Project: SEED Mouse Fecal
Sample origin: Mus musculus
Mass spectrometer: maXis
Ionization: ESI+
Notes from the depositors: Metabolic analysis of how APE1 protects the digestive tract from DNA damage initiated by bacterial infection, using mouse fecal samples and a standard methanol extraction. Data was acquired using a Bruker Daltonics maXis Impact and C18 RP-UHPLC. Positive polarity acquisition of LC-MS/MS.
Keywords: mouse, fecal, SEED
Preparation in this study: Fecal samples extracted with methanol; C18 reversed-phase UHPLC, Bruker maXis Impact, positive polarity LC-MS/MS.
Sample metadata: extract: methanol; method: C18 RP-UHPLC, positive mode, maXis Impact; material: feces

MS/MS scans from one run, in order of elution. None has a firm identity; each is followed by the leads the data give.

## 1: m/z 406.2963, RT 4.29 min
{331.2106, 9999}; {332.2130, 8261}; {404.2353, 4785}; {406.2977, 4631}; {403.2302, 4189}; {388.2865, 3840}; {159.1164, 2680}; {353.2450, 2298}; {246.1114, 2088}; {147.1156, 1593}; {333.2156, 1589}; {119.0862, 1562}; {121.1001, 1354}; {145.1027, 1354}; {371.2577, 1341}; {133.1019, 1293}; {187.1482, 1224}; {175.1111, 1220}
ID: Ion formula C24H40NO4+; adduct and structure open. A better scan would help confirm this. Much of the strong signal is not assigned to this ion.

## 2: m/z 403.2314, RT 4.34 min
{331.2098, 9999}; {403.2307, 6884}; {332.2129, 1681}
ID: C18H36NaO8+; most likely C18H36O8 as [M+Na]+. No structure assigned.
Candidates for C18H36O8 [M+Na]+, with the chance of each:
- CC(O)COC(C)COC(C)COC(C)COC(C)COCCC(=O)O 0.30
- CCC(C)COCCOCCOCCOCCOCCOCCC(=O)O 0.12
- CC(O)COC(C)COC(C)COC(C)COC(C)COC(C)C(=O)O (in silico) 0.03
- none of these 0.55
Annotated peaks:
- 403.2307: C18H36NaO8+ (precursor)
- 331.2098: C15H32NaO6+

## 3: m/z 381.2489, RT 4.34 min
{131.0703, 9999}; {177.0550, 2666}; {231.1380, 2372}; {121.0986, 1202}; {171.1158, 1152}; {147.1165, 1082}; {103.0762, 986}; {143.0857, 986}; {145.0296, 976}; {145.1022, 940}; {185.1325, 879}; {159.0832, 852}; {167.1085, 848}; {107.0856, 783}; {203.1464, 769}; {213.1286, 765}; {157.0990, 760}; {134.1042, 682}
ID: C18H37O8+; most likely C18H36O8 as [M+H]+. No structure assigned. Another ion of the same compound would help confirm this.
Annotated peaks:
- 185.1325: C14H17+
- 177.0550: C10H9O3+
- 147.1165: C11H15+
- 143.0857: C11H11+
- 131.0703: C6H11O3+
- 107.0856: C8H11+
- 103.0762: C5H11O2+

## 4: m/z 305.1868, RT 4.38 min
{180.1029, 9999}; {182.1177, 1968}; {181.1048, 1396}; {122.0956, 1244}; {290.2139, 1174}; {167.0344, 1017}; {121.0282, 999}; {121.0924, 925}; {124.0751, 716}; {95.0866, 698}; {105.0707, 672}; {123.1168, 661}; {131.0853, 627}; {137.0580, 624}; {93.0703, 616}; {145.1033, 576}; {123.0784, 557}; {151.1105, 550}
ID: Fragments with one fitting formula: 131.0853 C10H11+, 123.1168 C9H15+, 122.0956 C8H12N+, 93.0703 C7H9+.

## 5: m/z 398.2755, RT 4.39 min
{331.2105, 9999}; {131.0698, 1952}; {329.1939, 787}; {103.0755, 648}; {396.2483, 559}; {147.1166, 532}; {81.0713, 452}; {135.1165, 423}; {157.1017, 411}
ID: Ion formula probably C18H40NO8+. Another ion of the same compound would help confirm this.
Annotated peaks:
- 331.2105: C17H31O6+
- 157.1017: C12H13+
- 147.1166: C11H15+
- 135.1165: C10H15+
- 131.0698: C6H11O3+
- 103.0755: C5H11O2+

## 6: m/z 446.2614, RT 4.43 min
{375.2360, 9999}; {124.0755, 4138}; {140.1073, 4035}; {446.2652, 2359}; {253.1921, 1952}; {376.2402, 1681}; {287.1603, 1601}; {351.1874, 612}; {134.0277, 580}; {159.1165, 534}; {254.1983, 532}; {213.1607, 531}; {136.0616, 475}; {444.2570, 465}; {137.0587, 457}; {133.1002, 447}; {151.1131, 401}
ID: Fragments with one fitting formula: 159.1165 C12H15+, 140.1073 C8H14NO+.

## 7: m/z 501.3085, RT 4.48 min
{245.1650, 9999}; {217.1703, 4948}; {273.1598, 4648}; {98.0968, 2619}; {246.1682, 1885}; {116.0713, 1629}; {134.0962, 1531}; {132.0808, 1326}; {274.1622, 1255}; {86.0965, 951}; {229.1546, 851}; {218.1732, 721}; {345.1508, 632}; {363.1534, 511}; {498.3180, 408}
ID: Fragments with one fitting formula: 134.0962 C9H12N+, 132.0808 C9H10N+, 116.0713 C5H10NO2+, 98.0968 C6H12N+, 86.0965 C5H12N+.

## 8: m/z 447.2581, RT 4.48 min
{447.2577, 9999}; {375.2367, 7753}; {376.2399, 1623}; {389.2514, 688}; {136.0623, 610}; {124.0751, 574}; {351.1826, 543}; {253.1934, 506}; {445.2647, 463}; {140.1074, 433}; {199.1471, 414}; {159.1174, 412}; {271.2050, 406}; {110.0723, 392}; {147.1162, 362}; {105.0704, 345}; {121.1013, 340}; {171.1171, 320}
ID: Fragments with one fitting formula: 159.1174 C12H15+, 140.1074 C8H14NO+.

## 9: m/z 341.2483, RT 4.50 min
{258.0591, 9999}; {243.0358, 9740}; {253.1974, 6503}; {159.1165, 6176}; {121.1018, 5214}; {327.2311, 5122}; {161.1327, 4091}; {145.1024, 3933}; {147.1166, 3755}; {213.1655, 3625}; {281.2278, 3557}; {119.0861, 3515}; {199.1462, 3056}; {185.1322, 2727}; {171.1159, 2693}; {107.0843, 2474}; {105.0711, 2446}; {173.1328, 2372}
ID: Ion formula C23H33O2+; adduct and structure open.

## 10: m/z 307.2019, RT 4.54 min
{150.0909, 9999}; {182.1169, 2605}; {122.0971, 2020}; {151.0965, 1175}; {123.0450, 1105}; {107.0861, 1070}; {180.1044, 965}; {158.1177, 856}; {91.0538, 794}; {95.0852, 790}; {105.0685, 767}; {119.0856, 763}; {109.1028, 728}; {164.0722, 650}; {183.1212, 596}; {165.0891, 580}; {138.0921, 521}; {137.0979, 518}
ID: Ion formula probably C17H27N2O3+.
Annotated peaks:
- 182.1169: C10H16NO2+
- 158.1177: C8H16NO2+
- 150.0909: C9H12NO+
- 138.0921: C8H12NO+
- 123.0450: C7H7O2+
- 122.0971: C8H12N+
- 119.0856: C9H11+
- 107.0861: C8H11+
- 95.0852: C7H11+
- 91.0538: C7H7+

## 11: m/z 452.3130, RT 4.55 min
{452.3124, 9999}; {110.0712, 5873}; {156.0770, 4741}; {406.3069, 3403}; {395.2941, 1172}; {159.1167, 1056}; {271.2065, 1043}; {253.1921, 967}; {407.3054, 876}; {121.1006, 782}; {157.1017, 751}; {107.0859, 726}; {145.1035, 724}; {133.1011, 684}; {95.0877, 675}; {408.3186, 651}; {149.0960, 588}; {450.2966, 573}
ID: C24H42N3O5+; most likely C24H41N3O5 as [M+H]+. No structure assigned.
Candidates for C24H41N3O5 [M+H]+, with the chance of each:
- O=C(O)CCCCCCCCCCCCCCCCC(=O)NC(Cc1cnc[nH]1)C(=O)O (in silico) 0.20
- none of these 0.80
Annotated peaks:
- 452.3124: C24H42N3O5+ (precursor)
- 406.3069: C23H40N3O3+
- 271.2065: C19H27O+
- 253.1921: C14H25N2O2+
- 159.1167: C12H15+
- 157.1017: C12H13+
- 156.0770: C6H10N3O2+
- 149.0960: C10H13O+
- 133.1011: C10H13+
- 121.1006: C9H13+
- 110.0712: C5H8N3+
- 107.0859: C8H11+

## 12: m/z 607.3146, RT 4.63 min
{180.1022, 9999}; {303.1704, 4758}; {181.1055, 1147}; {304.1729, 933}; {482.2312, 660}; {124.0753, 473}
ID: C33H43N4O7+; most likely C33H42N4O7 as [M+H]+. No structure assigned.
Annotated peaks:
- 482.2312: C31H32NO4+
- 303.1704: C17H23N2O3+
- 180.1022: C10H14NO2+
- 124.0753: C7H10NO+

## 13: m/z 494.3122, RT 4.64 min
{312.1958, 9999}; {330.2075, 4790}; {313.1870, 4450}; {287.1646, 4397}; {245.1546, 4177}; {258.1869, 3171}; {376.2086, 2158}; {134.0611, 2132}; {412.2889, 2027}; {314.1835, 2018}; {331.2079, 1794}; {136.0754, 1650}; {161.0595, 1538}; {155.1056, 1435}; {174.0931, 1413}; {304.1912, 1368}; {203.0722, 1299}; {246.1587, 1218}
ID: Ion formula probably C27H44NO7+. A better scan would help confirm this.

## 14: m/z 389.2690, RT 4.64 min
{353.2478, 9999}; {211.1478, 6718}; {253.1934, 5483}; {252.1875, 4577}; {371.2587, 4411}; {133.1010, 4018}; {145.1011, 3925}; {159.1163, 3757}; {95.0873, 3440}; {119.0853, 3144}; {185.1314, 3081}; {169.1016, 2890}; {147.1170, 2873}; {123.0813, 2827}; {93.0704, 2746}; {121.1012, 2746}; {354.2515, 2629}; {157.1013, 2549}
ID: C24H37O4+; most likely C24H40O6 as [M+H-2H2O]+. No structure assigned.
Candidates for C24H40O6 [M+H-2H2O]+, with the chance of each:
- CC(CCC(=O)O)C1C(O)CC2C3C(O)C(O)C4CC(O)CCC4(C)C3CCC21C (in silico) 0.19
- none of these 0.81
Annotated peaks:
- 371.2587: C24H35O3+
- 353.2478: C24H33O2+
- 252.1875: C19H24+•
- 211.1478: C16H19+
- 169.1016: C13H13+
- 159.1163: C12H15+
- 157.1013: C12H13+
- 147.1170: C11H15+
- 145.1011: C11H13+
- 133.1010: C10H13+
- 123.0813: C8H11O+
- 121.1012: C9H13+
- 119.0853: C9H11+
- 93.0704: C7H9+

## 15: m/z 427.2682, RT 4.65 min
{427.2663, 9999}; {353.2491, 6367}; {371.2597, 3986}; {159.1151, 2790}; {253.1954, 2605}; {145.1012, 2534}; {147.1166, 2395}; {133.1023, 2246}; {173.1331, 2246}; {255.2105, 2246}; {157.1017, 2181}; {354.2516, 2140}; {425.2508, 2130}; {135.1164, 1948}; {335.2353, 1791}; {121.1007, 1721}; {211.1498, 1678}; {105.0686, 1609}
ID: Fragments with one fitting formula: 173.1331 C13H17+, 157.1017 C12H13+, 147.1166 C11H15+, 145.1012 C11H13+, 135.1164 C10H15+, 121.1007 C9H13+.

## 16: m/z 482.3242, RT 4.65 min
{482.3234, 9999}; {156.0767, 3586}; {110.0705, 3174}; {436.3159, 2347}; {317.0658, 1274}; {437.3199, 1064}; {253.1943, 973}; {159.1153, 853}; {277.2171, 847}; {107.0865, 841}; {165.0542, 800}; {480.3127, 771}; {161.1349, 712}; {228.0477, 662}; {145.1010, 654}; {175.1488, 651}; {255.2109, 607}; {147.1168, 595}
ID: Fragments with one fitting formula: 156.0767 C6H10N3O2+, 147.1168 C11H15+, 145.1010 C11H13+.

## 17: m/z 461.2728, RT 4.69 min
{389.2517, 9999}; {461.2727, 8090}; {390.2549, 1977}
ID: [M+Na]+ of C21H42O9; a weak lead is CCCCCCOCCOCCOCCOCCOCCOCCOCCC(=O)O or something close to it.
Candidates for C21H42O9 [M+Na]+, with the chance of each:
- CCCCCCOCCOCCOCCOCCOCCOCCOCCC(=O)O 0.38
- CC(O)COC(C)COC(C)COC(C)COC(C)COC(C)COCCC(=O)O 0.17
- CC(O)COC(C)COC(C)COC(C)COC(C)COC(C)COC(C)C(=O)O (in silico) 0.03
- none of these 0.42

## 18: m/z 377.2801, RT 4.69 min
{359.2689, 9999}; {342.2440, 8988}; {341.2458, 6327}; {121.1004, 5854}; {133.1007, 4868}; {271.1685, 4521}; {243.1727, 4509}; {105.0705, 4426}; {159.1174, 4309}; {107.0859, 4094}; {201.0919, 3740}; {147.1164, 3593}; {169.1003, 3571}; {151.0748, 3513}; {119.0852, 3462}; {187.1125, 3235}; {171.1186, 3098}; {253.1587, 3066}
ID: Ion formula probably C22H37N2O3+.
Candidates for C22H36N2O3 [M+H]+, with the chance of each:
- CNC1C=C2CC(OC)(OC)CCC2(C)C2C(O)CC3(C)C(=N)CCC3C12 0.08
- CNC1C=C2C(OC)C(OC)CCC2(C)C2C(O)CC3(C)C(=N)CCC3C12 0.04
- none of these 0.88
Annotated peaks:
- 359.2689: C22H35N2O2+
- 342.2440: C22H32NO2+
- 201.0919: C13H13O2+
- 187.1125: C13H15O+
- 169.1003: C13H13+
- 159.1174: C12H15+
- 151.0748: C9H11O2+
- 147.1164: C11H15+
- 133.1007: C10H13+
- 121.1004: C9H13+
- 119.0852: C9H11+
- 107.0859: C8H11+
- 105.0705: C8H9+

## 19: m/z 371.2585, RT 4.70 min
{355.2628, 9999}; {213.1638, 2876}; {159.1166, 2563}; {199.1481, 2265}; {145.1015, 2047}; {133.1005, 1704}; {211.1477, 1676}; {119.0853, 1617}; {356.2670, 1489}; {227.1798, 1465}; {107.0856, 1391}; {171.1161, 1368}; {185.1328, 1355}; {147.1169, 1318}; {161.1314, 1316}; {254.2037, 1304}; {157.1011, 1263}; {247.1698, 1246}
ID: Ion formula C24H35O3+; adduct and structure open.
Annotated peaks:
- 254.2037: C19H26+•
- 247.1698: C16H23O2+
- 227.1798: C17H23+
- 213.1638: C16H21+
- 211.1477: C16H19+
- 199.1481: C15H19+
- 185.1328: C14H17+
- 171.1161: C13H15+
- 159.1166: C12H15+
- 157.1011: C12H13+
- 147.1169: C11H15+
- 145.1015: C11H13+
- 133.1005: C10H13+
- 119.0853: C9H11+
- 107.0856: C8H11+

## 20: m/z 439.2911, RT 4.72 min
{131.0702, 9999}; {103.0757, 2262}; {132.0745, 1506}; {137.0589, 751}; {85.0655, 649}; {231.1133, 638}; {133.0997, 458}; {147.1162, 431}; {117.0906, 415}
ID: Fragments with one fitting formula: 131.0702 C6H11O3+, 103.0757 C5H11O2+, 85.0655 C5H9O+.

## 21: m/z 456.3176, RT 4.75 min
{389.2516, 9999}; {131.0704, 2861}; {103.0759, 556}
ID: C21H46NO9+; most likely C21H42O9 as [M+NH4]+. No structure assigned. A better scan would help confirm this.
Annotated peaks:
- 389.2516: C20H37O7+
- 131.0704: C6H11O3+
- 103.0759: C5H11O2+

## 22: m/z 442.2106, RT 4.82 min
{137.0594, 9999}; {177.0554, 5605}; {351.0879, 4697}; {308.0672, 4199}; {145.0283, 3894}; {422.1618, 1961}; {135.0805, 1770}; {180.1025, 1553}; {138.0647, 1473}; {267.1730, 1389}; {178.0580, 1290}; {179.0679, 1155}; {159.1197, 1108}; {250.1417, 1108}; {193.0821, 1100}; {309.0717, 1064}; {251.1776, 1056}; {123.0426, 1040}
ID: Fragments with one fitting formula: 135.0805 C9H11O+.

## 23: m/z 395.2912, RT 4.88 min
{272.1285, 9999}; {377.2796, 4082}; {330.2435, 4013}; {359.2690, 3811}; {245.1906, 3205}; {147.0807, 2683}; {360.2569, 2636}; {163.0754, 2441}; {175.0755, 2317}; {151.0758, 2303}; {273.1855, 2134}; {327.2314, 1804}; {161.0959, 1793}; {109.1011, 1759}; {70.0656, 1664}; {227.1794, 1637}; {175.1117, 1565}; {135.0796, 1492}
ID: C22H39N2O4+; most likely C22H38N2O4 as [M+H]+. No structure assigned. A better scan would help confirm this.
Annotated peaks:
- 377.2796: C22H37N2O3+
- 359.2690: C22H35N2O2+
- 330.2435: C21H32NO2+
- 245.1906: C17H25O+
- 175.1117: C12H15O+
- 175.0755: C11H11O2+
- 163.0754: C10H11O2+
- 161.0959: C11H13O+
- 151.0758: C9H11O2+
- 147.0807: C10H11O+
- 135.0796: C9H11O+
- 109.1011: C8H13+
- 70.0656: C4H8N+

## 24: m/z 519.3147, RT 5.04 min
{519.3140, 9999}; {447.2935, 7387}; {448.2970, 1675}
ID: Ion formula probably C24H48NaO10+. Another ion of the same compound would help confirm this.

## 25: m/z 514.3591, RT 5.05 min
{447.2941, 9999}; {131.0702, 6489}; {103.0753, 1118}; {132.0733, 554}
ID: C24H52NO10+; most likely C24H48O10 as [M+NH4]+. No structure assigned. A better scan would help confirm this.
Candidates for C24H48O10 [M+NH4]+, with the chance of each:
- CC(O)COC(C)COC(C)COC(C)COC(C)COC(C)COC(C)COC(C)C(=O)O (in silico) 0.13
- none of these 0.87
Annotated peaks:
- 447.2941: C23H43O8+
- 131.0702: C6H11O3+
- 103.0753: C5H11O2+
